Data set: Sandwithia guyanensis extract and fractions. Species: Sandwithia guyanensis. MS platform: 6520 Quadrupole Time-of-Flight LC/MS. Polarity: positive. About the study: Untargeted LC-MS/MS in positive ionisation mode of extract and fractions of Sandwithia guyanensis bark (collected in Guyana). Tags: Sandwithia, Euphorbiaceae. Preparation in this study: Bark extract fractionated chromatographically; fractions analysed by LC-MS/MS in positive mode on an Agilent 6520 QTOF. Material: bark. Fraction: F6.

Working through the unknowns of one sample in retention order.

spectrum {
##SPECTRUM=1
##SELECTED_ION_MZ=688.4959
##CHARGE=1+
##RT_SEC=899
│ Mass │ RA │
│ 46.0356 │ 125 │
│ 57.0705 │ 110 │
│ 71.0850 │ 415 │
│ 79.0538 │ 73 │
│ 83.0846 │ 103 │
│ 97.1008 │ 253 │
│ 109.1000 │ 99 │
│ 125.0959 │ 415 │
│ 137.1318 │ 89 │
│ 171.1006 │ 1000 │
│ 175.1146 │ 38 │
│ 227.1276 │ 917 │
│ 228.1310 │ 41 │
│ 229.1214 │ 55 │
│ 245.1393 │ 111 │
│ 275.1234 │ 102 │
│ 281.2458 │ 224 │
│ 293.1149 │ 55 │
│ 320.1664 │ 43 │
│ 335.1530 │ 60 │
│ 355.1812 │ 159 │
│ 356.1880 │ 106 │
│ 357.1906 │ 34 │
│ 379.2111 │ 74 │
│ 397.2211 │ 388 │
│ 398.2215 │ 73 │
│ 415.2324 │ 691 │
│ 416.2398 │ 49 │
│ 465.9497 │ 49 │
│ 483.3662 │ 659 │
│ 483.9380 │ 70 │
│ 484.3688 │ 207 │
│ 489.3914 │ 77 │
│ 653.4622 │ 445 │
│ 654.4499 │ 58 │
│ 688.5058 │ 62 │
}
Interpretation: Neutral losses: H2O + NH3 to 653.4622. Low-mass fragments fit 97.1008 C7H13+, 79.0538 C6H7+, 71.0850 C5H11+, 57.0705 C4H9+. Formula: undetermined. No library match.

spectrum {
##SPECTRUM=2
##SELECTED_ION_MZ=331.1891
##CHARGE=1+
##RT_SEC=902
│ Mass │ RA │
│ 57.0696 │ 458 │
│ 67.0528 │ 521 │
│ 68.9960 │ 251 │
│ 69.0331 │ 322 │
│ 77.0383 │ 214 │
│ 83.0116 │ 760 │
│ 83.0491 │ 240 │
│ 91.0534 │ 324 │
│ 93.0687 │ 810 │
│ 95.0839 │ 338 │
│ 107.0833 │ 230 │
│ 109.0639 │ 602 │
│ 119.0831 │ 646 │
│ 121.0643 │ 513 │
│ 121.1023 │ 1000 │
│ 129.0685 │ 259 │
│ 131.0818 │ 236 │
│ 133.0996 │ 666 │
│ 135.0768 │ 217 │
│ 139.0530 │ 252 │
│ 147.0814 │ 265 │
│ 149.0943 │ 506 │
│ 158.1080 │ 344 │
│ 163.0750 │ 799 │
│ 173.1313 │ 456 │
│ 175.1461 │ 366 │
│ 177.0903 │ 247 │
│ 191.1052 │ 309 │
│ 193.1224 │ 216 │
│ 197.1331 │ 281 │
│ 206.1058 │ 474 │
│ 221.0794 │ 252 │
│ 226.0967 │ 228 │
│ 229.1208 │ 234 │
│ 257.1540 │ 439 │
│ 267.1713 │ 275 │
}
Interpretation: Likely formula C20H26O4 ([M+H]+, ion C20H27O4+).

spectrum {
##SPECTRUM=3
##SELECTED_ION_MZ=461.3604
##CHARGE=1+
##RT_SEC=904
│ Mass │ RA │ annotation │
│ 57.0694 │ 195 │ C4H9+ │
│ 69.0327 │ 551 │ C4H5O+ │
│ 71.0476 │ 91 │  │
│ 71.0858 │ 86 │ C5H11+ │
│ 81.0686 │ 85 │  │
│ 83.0488 │ 85 │ C5H7O+ │
│ 85.0282 │ 96 │ C4H5O2+ │
│ 85.1003 │ 123 │ C6H13+ │
│ 93.0696 │ 92 │ C7H9+ │
│ 95.0854 │ 220 │ C7H11+ │
│ 109.0636 │ 91 │  │
│ 109.0998 │ 119 │  │
│ 111.0779 │ 44 │  │
│ 119.0858 │ 68 │ C9H11+ │
│ 121.0985 │ 46 │  │
│ 125.0966 │ 180 │ C8H13O+ │
│ 135.0799 │ 44 │ C9H11O+ │
│ 135.1156 │ 46 │  │
│ 137.1348 │ 63 │  │
│ 147.1139 │ 41 │  │
│ 149.1312 │ 220 │  │
│ 153.0902 │ 1000 │ C9H13O2+ │
│ 161.1308 │ 46 │  │
│ 163.1468 │ 119 │  │
│ 169.0959 │ 105 │  │
│ 175.1461 │ 74 │  │
│ 177.1643 │ 109 │ C13H21+ │
│ 179.1041 │ 50 │  │
│ 187.1459 │ 97 │  │
│ 189.1580 │ 51 │  │
│ 191.1052 │ 40 │  │
│ 201.0891 │ 90 │  │
│ 275.2722 │ 73 │ C20H35+ (loss of C9H14O4) │
│ 415.3557 │ 64 │ C28H47O2+ (loss of CH2O2) │
│ 417.3363 │ 47 │ C27H45O3+ (loss of C2H4O) │
│ 443.3495 │ 135 │  │
}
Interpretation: Ion formula probably C29H49O4+. Another ion of the same compound would help confirm this.
